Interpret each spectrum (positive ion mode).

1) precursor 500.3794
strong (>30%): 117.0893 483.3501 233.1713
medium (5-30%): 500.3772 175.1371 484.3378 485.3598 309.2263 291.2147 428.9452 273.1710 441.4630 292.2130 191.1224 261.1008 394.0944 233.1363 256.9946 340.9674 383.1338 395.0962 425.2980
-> Ion formula probably C24H54NO9+. Some main peaks are unassigned, so the spectrum may be mixed. It comes off at 291 s.

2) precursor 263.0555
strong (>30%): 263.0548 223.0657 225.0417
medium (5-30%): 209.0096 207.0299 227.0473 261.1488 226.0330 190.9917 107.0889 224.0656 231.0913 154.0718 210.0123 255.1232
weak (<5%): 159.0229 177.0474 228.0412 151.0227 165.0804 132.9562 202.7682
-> Likely siloxane background ion. Estimated probability 0.95. It comes off at 287 s.

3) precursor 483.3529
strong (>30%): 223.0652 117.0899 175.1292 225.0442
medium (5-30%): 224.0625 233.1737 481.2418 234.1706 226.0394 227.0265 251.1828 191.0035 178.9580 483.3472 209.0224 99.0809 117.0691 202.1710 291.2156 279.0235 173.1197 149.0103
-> Ion formula probably C24H51O9+. Some main peaks are unassigned, so the spectrum may be mixed. It comes off at 287 s.

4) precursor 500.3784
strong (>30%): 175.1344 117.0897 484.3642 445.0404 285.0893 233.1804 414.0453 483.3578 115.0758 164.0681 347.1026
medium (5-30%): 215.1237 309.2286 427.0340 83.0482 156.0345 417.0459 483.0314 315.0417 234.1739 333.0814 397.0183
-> Ion formula probably C24H54NO9+. Some main peaks are unassigned, so the spectrum may be mixed. It comes off at 292 s.

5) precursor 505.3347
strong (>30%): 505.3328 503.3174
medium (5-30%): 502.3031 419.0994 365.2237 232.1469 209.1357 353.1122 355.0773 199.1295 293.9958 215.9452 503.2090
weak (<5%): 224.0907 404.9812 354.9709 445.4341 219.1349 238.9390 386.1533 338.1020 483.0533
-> Composition C24H50NaO9+; not identified further. Another ion of the same compound would help confirm this. It comes off at 295 s.

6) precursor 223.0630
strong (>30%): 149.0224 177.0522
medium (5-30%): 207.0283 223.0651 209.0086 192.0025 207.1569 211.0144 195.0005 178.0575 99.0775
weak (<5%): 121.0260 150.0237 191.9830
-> Reads as calcium adduct ion (CaC10H15O3+). Estimated probability 0.57. It comes off at 307 s.

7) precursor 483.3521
strong (>30%): 117.0904 [C6H13O2+] 175.1318 [C9H19O3+]
medium (5-30%): 225.0437 233.1762 483.3487 [precursor] 234.1721 101.0948 [C6H13O+] 368.2757 224.0667 223.0656 423.1247 176.1346 251.1803 [C19H23+] 213.1410 367.2688 [C18H39O7+]
weak (<5%): 287.9847 291.2043 99.0797 [C6H11O+] 227.0611 157.1196 207.0116 351.0685
-> Tentatively PPG (8), CC(O)COC(C)COC(C)COC(C)COC(C)COC(C)COC(C)COC(C)CO (C24H50O9, [M+H]+). Estimated probability 0.58. It comes off at 288 s.
Ranked candidates for C24H50O9 [M+H]+: PPG (8), CC(O)COC(C)COC(C)COC(C)COC(C)COC(C)COC(C)COC(C)CO 0.58 | CC(O)COC(C)COC(C)COC(C)COCC(C)OCC(C)OCC(C)OCC(C)O 0.06 | OCCCOCCCOCCCOCCCOCCCOCCCOCCCOCCCO 0.06 | other 0.30

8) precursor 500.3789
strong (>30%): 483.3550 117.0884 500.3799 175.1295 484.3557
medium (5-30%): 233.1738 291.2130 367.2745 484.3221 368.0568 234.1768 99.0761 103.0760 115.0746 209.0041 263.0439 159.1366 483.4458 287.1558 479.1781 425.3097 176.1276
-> [M+NH4]+ of C24H50O9; a weak lead is PPG (8), CC(O)COC(C)COC(C)COC(C)COC(C)COC(C)COC(C)COC(C)CO or something close to it. It comes off at 289 s.

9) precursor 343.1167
strong (>30%): 343.1168 [precursor] 313.0684 [C17H13O6+ (loss of C2H6)]
medium (5-30%): 284.0673 312.0612 330.0700
weak (<5%): 314.0721 328.0962 285.0703 153.0144 315.0709 269.0410 286.0832 327.0878 329.0947 181.0107 211.0708 331.0780 297.0399 299.0863 270.0510 256.0688 177.0430
-> [M+H]+ of C19H18O6; a weak lead is 6-Demethoxytangeretin, COc1ccc(-c2cc(=O)c3c(OC)cc(OC)c(OC)c3o2)cc1 or something close to it. A better scan would help confirm this. Estimated probability 0.60. It comes off at 294 s.
Ranked candidates for C19H18O6 [M+H]+: 6-Demethoxytangeretin, COc1ccc(-c2cc(=O)c3c(OC)cc(OC)c(OC)c3o2)cc1 0.39 | Scutellarein tetramethyl ether, COc1ccc(-c2cc(=O)c3c(OC)c(OC)c(OC)cc3o2)cc1 0.04 | other 0.57

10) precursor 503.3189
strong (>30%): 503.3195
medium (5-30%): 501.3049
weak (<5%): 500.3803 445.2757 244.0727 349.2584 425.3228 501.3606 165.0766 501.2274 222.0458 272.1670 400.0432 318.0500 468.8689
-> Ranked ion formulas (unconfirmed): C26H47O9+, score 0.09. It comes off at 298 s.

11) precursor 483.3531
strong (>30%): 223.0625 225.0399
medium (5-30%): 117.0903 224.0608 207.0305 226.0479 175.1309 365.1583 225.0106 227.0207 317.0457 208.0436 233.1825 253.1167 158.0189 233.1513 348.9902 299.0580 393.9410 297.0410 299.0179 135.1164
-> Composition C24H51O9+; not identified further. A better scan would help confirm this. It comes off at 285 s.

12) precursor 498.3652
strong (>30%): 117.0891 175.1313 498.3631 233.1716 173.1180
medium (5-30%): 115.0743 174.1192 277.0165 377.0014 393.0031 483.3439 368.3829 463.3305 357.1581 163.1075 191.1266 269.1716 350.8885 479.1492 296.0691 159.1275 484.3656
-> Ranked ion formulas (unconfirmed): C30H48N3O3+, score 0.11. It comes off at 299 s.

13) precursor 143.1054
strong (>30%): 97.1002 [C7H13+ (loss of CH2O2)] 125.0950 [C8H13O+ (loss of H2O)]
medium (5-30%): 143.1039 120.0228 104.0067 90.9455
-> Likely formula C8H14O2 ([M+H]+, ion C8H15O2+). A better scan would help confirm this. Estimated probability 0.74. It comes off at 304 s.
Ranked candidates for C8H14O2 [M+H]+: CCCC1CCCC(=O)O1 0.14 | gamma-Octanolactone, CCCCC1CCC(=O)O1 0.11 | 3,6,6-trimethyloxan-2-one, CC1CCC(C)(C)OC1=O 0.03 | other 0.72

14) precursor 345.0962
strong (>30%): 345.0955 [precursor] 343.1163
medium (5-30%): 313.0676 [C17H13O6+ (loss of CH4O)] 330.0722 312.0603 284.0666
weak (<5%): 314.0734 331.0747 269.0421 [C15H9O5+ (loss of C3H8O2)] 343.2064 328.0907 286.0797 287.0553 [C15H11O6+ (loss of C3H6O)] 315.0512 [C16H11O7+ (loss of C2H6)] 148.0500 327.0856 [C18H15O6+ (loss of H2O)] 285.0708 332.0825 256.0760 329.0641 169.0141 257.0802
-> Composition C18H17O7+; not identified further. Class: Flavonoids. Estimated probability 1.00. It comes off at 295 s.

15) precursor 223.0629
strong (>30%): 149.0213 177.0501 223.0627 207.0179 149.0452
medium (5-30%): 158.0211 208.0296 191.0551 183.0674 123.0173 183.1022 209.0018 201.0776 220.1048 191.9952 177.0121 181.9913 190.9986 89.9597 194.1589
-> Reads as calcium adduct ion (CaC10H15O3+). A better scan would help confirm this. Estimated probability 0.78. It comes off at 308 s.

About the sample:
Organism or sample type: Citrus sinensis
Instrument: maXis 4G
Study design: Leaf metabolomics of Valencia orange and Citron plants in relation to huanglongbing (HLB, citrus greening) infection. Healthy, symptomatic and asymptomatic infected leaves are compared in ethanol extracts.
Sample metadata: material: leaf; extract: ethanol; strain: Valencia orange
Title: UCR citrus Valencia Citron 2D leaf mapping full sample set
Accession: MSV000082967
